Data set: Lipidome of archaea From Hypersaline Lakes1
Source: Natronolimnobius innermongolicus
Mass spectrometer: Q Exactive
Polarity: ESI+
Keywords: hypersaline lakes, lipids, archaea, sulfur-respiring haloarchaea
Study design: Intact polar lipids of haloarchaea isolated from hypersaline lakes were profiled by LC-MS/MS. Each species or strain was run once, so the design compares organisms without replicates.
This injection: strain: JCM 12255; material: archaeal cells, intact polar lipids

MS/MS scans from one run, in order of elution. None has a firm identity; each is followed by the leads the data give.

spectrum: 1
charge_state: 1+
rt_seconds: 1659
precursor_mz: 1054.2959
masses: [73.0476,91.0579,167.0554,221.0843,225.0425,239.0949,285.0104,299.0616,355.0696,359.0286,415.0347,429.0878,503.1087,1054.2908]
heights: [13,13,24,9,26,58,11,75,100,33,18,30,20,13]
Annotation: Reads as siloxane background ion. (p = 0.95)

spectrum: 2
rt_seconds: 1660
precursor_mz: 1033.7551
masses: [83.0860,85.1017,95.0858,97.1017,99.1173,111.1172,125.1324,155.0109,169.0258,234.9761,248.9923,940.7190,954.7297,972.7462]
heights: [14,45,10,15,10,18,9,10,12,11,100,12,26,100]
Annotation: Small ions: 169.0258 C6H5N2O4+, 111.1172 C8H15+, 99.1173 C7H15+, 97.1017 C7H13+, 95.0858 C7H11+, 85.1017 C6H13+, 83.0860 C6H11+. Formula: undetermined. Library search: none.

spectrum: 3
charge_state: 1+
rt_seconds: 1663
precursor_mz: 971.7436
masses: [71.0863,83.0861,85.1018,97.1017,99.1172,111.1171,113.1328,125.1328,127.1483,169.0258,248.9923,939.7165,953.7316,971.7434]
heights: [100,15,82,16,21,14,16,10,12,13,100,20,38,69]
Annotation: Small ions: 127.1483 C9H19+, 125.1328 C9H17+, 113.1328 C8H17+, 111.1171 C8H15+, 99.1172 C7H15+, 97.1017 C7H13+, 85.1018 C6H13+, 83.0861 C6H11+, 71.0863 C5H11+. Formula: undetermined. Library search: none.

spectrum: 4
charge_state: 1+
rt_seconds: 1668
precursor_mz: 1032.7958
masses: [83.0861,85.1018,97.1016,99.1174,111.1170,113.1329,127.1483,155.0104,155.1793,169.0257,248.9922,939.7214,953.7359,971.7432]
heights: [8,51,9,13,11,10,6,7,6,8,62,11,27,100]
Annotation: Small ions: 169.0257 C6H5N2O4+, 127.1483 C9H19+, 113.1329 C8H17+, 111.1170 C8H15+, 99.1174 C7H15+, 97.1016 C7H13+, 85.1018 C6H13+, 83.0861 C6H11+. Formula: undetermined. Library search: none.

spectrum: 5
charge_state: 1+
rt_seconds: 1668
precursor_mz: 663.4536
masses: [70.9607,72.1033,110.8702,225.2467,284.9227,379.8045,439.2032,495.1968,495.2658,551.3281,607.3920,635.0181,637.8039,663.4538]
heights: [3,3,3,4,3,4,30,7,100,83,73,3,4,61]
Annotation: Losses from the precursor: C4H8 to 607.3920. Candidate ion formulas, none certain: C44H59N2O3+ (69% of fragment height). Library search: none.

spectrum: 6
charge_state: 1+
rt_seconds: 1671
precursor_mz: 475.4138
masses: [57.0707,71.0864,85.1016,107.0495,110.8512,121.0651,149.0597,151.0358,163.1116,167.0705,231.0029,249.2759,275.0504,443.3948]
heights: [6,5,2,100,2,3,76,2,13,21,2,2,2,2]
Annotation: Likely octadecyl 3-(3-tert-butyl-4-hydroxyphenyl)propanoate, CCCCCCCCCCCCCCCCCCOC(=O)CCc1ccc(O)c(C(C)(C)C)c1 or a close isomer (C31H54O3, [M+H]+). Likely class: Fatty Acyls. (p = 0.71).
Chance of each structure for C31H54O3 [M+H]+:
  octadecyl 3-(3-tert-butyl-4-hydroxyphenyl)propanoate, CCCCCCCCCCCCCCCCCCOC(=O)CCc1ccc(O)c(C(C)(C)C)c1: 71%
  tetradecyl 3-(3,5-ditert-butyl-4-hydroxyphenyl)propanoate, CCCCCCCCCCCCCCOC(=O)CCc1cc(C(C)(C)C)c(O)c(C(C)(C)C)c1: 4%
  other: 25%
Peak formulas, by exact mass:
  m/z 167.0705 C9H11O3+
  m/z 163.1116 C11H15O+
  m/z 149.0597 C9H9O2+
  m/z 107.0495 C7H7O+
  m/z 71.0864 C5H11+
  m/z 57.0707 C4H9+

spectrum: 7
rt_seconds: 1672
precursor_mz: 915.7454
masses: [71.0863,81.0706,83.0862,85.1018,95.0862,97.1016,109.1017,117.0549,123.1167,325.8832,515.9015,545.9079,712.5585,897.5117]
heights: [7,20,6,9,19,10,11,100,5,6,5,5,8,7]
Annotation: Ion C60H99O6+, likely [M+H]+ of C60H98O6; structure open. (p = 0.77).
Peak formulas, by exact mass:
  m/z 123.1167 C9H15+
  m/z 117.0549 C5H9O3+
  m/z 109.1017 C8H13+
  m/z 97.1016 C7H13+
  m/z 95.0862 C7H11+
  m/z 85.1018 C6H13+
  m/z 83.0862 C6H11+
  m/z 81.0706 C6H9+
  m/z 71.0863 C5H11+

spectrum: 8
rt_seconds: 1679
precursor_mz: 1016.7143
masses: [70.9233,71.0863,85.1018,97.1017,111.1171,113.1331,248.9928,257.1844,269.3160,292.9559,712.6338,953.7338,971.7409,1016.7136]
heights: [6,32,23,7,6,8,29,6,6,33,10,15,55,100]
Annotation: Small ions: 113.1331 C8H17+, 111.1171 C8H15+, 97.1017 C7H13+, 85.1018 C6H13+, 71.0863 C5H11+. Formula: undetermined. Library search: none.

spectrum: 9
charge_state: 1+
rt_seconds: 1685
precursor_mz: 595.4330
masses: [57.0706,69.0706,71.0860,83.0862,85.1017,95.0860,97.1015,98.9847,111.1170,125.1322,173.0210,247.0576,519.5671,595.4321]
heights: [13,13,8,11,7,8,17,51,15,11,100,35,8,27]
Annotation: Small ions: 111.1170 C8H15+, 97.1015 C7H13+, 95.0860 C7H11+, 85.1017 C6H13+, 83.0862 C6H11+, 71.0860 C5H11+, 69.0706 C5H9+, 57.0706 C4H9+. Formula: undetermined. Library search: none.

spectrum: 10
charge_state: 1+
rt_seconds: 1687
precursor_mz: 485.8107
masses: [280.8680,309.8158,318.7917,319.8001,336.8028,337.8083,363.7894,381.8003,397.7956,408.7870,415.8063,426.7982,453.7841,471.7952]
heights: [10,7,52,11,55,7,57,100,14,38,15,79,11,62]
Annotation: Reads as inorganic or metal-containing ion. (p = 0.80)

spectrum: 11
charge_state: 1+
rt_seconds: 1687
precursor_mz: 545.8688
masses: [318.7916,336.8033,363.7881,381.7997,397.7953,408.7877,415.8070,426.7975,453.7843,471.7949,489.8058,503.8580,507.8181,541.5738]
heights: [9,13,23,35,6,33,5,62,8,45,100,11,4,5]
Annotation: Reads as inorganic or metal-containing ion. (p = 0.80)

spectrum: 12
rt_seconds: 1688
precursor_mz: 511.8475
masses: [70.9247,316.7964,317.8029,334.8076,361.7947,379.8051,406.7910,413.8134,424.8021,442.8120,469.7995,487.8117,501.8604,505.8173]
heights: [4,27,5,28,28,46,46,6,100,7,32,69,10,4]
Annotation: Reads as inorganic or metal-containing ion. (p = 0.80)

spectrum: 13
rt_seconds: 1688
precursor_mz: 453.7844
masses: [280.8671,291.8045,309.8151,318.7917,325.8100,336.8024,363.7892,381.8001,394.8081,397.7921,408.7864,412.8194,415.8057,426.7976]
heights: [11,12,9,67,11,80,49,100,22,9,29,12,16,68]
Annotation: Reads as inorganic or metal-containing ion. (p = 0.80)

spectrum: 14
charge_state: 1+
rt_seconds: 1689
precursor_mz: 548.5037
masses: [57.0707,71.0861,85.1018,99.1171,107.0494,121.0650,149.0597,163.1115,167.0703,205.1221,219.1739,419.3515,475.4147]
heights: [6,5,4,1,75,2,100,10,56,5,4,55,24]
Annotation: Likely Irganox 1076, CCCCCCCCCCCCCCCCCCOC(=O)CCc1cc(C(C)(C)C)c(O)c(C(C)(C)C)c1 or a close isomer (C35H62O3, [M+NH4]+). Likely class: Fatty Acyls. (p = 0.73).
Chance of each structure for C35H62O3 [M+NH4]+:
  Irganox 1076, CCCCCCCCCCCCCCCCCCOC(=O)CCc1cc(C(C)(C)C)c(O)c(C(C)(C)C)c1: 73%
  octadecyl 3-(2,3-ditert-butyl-4-hydroxyphenyl)propanoate, CCCCCCCCCCCCCCCCCCOC(=O)CCc1ccc(O)c(C(C)(C)C)c1C(C)(C)C: 5%
  other: 22%
Peak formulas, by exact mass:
  m/z 167.0703 C9H11O3+
  m/z 149.0597 C9H9O2+
  m/z 107.0494 C7H7O+
  m/z 85.1018 C6H13+
  m/z 71.0861 C5H11+
  m/z 57.0707 C4H9+

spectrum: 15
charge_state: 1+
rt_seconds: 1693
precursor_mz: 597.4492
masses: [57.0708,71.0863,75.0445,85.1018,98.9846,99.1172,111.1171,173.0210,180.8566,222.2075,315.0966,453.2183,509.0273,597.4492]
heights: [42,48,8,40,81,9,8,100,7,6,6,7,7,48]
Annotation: Ion C31H66O8P+, likely [M+H]+ of C31H65O8P; structure open. (p = 0.96).
Peak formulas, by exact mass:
  m/z 597.4492 C31H66O8P+ (precursor)
  m/z 173.0210 C3H10O6P+
  m/z 111.1171 C8H15+
  m/z 99.1172 C7H15+
  m/z 98.9846 H4O4P+
  m/z 85.1018 C6H13+
  m/z 75.0445 C3H7O2+
  m/z 71.0863 C5H11+
  m/z 57.0708 C4H9+

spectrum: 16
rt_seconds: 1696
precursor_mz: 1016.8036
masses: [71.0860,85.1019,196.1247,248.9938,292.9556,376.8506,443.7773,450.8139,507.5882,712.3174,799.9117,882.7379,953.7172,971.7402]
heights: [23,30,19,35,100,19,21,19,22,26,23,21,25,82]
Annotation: Small ions: 85.1019 C6H13+, 71.0860 C5H11+. Formula: undetermined. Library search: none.

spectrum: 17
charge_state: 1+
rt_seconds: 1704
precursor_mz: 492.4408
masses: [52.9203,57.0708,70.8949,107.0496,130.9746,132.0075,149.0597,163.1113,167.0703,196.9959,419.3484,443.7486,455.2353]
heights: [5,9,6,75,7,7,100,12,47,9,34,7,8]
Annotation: [M+NH4]+ of C31H54O3; a weak lead is octadecyl 3-(3-tert-butyl-4-hydroxyphenyl)propanoate, CCCCCCCCCCCCCCCCCCOC(=O)CCc1ccc(O)c(C(C)(C)C)c1 or something close to it. (p = 0.52).
Chance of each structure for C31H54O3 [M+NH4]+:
  octadecyl 3-(3-tert-butyl-4-hydroxyphenyl)propanoate, CCCCCCCCCCCCCCCCCCOC(=O)CCc1ccc(O)c(C(C)(C)C)c1: 40%
  tetradecyl 3-(3,5-ditert-butyl-4-hydroxyphenyl)propanoate, CCCCCCCCCCCCCCOC(=O)CCc1cc(C(C)(C)C)c(O)c(C(C)(C)C)c1: 4%
  other: 56%
Peak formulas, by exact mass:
  m/z 167.0703 C9H11O3+
  m/z 149.0597 C9H9O2+
  m/z 107.0496 C7H7O+
  m/z 57.0708 C4H9+

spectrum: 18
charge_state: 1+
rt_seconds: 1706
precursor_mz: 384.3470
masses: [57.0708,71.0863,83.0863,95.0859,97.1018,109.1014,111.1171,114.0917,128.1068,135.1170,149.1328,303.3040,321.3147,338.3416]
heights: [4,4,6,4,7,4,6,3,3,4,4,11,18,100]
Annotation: The ion is C23H46NO3+.

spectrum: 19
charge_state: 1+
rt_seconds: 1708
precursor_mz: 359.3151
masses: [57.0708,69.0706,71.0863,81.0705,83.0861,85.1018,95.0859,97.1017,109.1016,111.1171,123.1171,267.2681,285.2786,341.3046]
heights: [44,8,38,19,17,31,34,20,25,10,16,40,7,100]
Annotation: Likely the lipid MG 18:0 (C21H42O4, [M+H]+). (p = 0.75).
Peak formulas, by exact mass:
  m/z 123.1171 C9H15+
  m/z 111.1171 C8H15+
  m/z 109.1016 C8H13+
  m/z 97.1017 C7H13+
  m/z 95.0859 C7H11+
  m/z 85.1018 C6H13+
  m/z 83.0861 C6H11+
  m/z 81.0705 C6H9+
  m/z 71.0863 C5H11+
  m/z 69.0706 C5H9+
  m/z 57.0708 C4H9+

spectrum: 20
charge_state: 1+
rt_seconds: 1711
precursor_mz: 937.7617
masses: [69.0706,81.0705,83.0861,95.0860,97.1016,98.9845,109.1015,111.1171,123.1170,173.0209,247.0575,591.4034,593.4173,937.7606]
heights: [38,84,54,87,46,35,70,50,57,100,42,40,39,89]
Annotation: Small ions: 123.1170 C9H15+, 111.1171 C8H15+, 109.1015 C8H13+, 97.1016 C7H13+, 95.0860 C7H11+, 83.0861 C6H11+, 81.0705 C6H9+, 69.0706 C5H9+. Formula: undetermined. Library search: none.

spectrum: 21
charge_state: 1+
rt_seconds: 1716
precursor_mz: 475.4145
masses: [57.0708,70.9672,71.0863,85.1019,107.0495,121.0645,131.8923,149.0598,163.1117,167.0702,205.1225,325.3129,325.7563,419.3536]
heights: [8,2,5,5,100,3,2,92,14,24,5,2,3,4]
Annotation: Likely octadecyl 3-(3-tert-butyl-4-hydroxyphenyl)propanoate, CCCCCCCCCCCCCCCCCCOC(=O)CCc1ccc(O)c(C(C)(C)C)c1 or a close isomer (C31H54O3, [M+H]+). Likely class: Fatty Acyls. (p = 0.71).
Chance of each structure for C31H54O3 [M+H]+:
  octadecyl 3-(3-tert-butyl-4-hydroxyphenyl)propanoate, CCCCCCCCCCCCCCCCCCOC(=O)CCc1ccc(O)c(C(C)(C)C)c1: 71%
  tetradecyl 3-(3,5-ditert-butyl-4-hydroxyphenyl)propanoate, CCCCCCCCCCCCCCOC(=O)CCc1cc(C(C)(C)C)c(O)c(C(C)(C)C)c1: 4%
  other: 25%
Peak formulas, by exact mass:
  m/z 419.3536 C27H47O3+ loss of C4H8
  m/z 205.1225 C13H17O2+
  m/z 167.0702 C9H11O3+
  m/z 163.1117 C11H15O+
  m/z 149.0598 C9H9O2+
  m/z 107.0495 C7H7O+
  m/z 85.1019 C6H13+
  m/z 71.0863 C5H11+
  m/z 57.0708 C4H9+

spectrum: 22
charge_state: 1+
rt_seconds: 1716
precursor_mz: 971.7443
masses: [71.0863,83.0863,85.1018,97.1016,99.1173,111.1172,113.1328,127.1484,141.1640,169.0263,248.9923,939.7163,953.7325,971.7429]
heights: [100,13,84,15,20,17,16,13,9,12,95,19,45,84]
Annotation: Small ions: 141.1640 C10H21+, 127.1484 C9H19+, 113.1328 C8H17+, 111.1172 C8H15+, 99.1173 C7H15+, 97.1016 C7H13+, 85.1018 C6H13+, 83.0863 C6H11+, 71.0863 C5H11+. Formula: undetermined. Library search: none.

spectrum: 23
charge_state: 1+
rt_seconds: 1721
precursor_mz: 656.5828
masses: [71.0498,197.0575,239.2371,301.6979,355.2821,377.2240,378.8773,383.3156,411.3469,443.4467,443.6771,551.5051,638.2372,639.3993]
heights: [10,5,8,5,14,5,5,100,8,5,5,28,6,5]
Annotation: The ion is C39H78NO6+.

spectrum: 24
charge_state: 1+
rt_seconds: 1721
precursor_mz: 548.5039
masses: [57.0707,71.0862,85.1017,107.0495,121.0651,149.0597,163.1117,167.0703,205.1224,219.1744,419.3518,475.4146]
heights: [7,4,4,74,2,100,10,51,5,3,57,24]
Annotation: Likely Irganox 1076, CCCCCCCCCCCCCCCCCCOC(=O)CCc1cc(C(C)(C)C)c(O)c(C(C)(C)C)c1 or a close isomer (C35H62O3, [M+NH4]+). (p = 0.73).
Chance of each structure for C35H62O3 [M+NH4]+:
  Irganox 1076, CCCCCCCCCCCCCCCCCCOC(=O)CCc1cc(C(C)(C)C)c(O)c(C(C)(C)C)c1: 73%
  octadecyl 3-(2,3-ditert-butyl-4-hydroxyphenyl)propanoate, CCCCCCCCCCCCCCCCCCOC(=O)CCc1ccc(O)c(C(C)(C)C)c1C(C)(C)C: 5%
  other: 22%
Peak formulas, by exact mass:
  m/z 205.1224 C13H17O2+
  m/z 167.0703 C9H11O3+
  m/z 163.1117 C11H15O+
  m/z 149.0597 C9H9O2+
  m/z 107.0495 C7H7O+
  m/z 85.1017 C6H13+
  m/z 71.0862 C5H11+
  m/z 57.0707 C4H9+

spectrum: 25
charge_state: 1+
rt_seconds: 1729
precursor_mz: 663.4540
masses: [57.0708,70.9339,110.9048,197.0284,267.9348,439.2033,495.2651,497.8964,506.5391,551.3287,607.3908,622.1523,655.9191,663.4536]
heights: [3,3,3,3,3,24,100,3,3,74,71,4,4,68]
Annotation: Candidate ion formulas, none certain: C44H59N2O3+ (64% of fragment height). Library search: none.

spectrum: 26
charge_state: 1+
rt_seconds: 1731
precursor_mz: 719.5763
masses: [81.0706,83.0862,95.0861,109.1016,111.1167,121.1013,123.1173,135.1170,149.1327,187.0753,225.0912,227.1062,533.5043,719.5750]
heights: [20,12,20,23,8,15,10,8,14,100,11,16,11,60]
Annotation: Small ions: 149.1327 C11H17+, 135.1170 C10H15+, 123.1173 C9H15+, 121.1013 C9H13+, 109.1016 C8H13+, 95.0861 C7H11+, 83.0862 C6H11+, 81.0706 C6H9+. Formula: undetermined. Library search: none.

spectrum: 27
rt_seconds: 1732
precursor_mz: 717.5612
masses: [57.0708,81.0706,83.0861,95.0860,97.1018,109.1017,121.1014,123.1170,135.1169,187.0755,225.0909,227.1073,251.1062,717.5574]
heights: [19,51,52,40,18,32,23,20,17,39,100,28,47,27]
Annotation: Ion C51H73O2+, likely [M+H]+ of C51H72O2; structure open. Likely class: Prenol lipids. (p = 0.80).
Chance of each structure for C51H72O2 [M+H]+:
  MK-8, CC(C)=CCCC(C)=CCCC(C)=CCCC(C)=CCCC(C)=CCCC(C)=CCCC(C)=CCCC(C)=CCC1=C(C)C(=O)c2ccccc2C1=O: 10%
  CCC(C)=CCCC(C)=CCCC(C)=CCCC(C)=CCCC(C)=CCCC(C)=CCCC(C)=CCCC(C)=CCC1=CC(=O)c2ccccc2C1=O: 10%
  other: 80%
Peak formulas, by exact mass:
  m/z 717.5574 C51H73O2+ (precursor)
  m/z 227.1073 C15H15O2+
  m/z 187.0755 C12H11O2+
  m/z 135.1169 C10H15+
  m/z 123.1170 C9H15+
  m/z 121.1014 C9H13+
  m/z 109.1017 C8H13+
  m/z 97.1018 C7H13+
  m/z 95.0860 C7H11+
  m/z 83.0861 C6H11+
  m/z 81.0706 C6H9+
  m/z 57.0708 C4H9+

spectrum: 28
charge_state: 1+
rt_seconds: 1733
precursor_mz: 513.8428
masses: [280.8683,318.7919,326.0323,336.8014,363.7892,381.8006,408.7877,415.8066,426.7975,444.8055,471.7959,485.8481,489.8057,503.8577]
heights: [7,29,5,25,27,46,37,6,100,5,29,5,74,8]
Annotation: Reads as inorganic or metal-containing ion. (p = 0.80)

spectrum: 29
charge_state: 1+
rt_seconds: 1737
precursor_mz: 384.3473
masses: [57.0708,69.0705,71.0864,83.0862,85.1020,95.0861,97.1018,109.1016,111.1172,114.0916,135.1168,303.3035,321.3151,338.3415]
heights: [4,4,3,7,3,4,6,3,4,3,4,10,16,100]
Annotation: The ion is C23H46NO3+.
